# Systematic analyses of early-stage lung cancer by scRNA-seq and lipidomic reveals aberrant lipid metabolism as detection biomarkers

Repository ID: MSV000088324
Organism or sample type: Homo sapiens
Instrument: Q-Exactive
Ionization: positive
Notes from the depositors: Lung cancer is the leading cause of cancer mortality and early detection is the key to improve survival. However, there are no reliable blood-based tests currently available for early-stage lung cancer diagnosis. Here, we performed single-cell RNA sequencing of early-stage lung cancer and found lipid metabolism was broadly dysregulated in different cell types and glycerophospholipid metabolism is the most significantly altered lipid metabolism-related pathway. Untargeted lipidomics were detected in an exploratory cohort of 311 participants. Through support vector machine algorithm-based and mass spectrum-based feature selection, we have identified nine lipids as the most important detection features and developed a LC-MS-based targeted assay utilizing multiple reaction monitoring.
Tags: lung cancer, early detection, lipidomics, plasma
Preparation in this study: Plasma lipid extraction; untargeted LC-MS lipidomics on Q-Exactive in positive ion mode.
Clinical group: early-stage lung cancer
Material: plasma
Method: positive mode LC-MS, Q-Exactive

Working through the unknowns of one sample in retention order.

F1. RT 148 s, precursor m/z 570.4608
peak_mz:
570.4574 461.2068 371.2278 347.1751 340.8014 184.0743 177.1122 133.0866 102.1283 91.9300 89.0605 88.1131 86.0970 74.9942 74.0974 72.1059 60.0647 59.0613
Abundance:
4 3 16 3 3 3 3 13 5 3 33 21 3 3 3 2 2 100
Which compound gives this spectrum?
Small ions: 89.0605 C4H9O2+, 88.1131 C5H14N+, 59.0613 C2H7N2+.

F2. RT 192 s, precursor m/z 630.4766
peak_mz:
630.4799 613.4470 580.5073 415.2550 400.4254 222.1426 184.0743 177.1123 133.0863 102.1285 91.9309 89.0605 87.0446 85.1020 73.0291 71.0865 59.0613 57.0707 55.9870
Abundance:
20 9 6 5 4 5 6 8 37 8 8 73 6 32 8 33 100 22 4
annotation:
[C31H68NO11+ (precursor)] - - [C18H39O10+] - - - [C8H17O4+] [C6H13O3+] - - [C4H9O2+] [C4H7O2+] [C6H13+] [C3H5O2+] [C5H11+] - [C4H9+] -
Which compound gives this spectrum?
C31H68NO11+; most likely C31H64O11 as [M+NH4]+. No structure assigned.
Chance of each structure for C31H64O11 [M+NH4]+: CCCCCCCCCCCOCCOCCOCCOCCOCCOCCOCCOCCOCCOCCO (0.49); CCCCCCOCCOCCOCCOCCOCCOCCOCCOCCOCCOCCOCCCCC (0.04); CCCCCC(CCCCC)OCCOCCOCCOCCOCCOCCOCCOCCOCCOCCO (0.04); none of these (0.43)

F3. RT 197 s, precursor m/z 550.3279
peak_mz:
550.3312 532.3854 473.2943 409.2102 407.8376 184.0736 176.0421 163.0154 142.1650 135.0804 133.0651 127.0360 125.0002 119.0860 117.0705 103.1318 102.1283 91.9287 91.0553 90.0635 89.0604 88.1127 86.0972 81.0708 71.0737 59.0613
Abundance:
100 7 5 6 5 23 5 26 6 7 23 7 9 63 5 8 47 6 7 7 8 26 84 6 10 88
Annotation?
Tentative formulas, best first: C32H44N3O5+ 0.14. Small ions: 119.0860 C9H11+, 117.0705 C9H9+, 102.1283 C6H16N+, 91.0553 C7H7+, 89.0604 C4H9O2+, 88.1127 C5H14N+, 86.0972 C5H12N+, 81.0708 C6H9+, 59.0613 C2H7N2+.
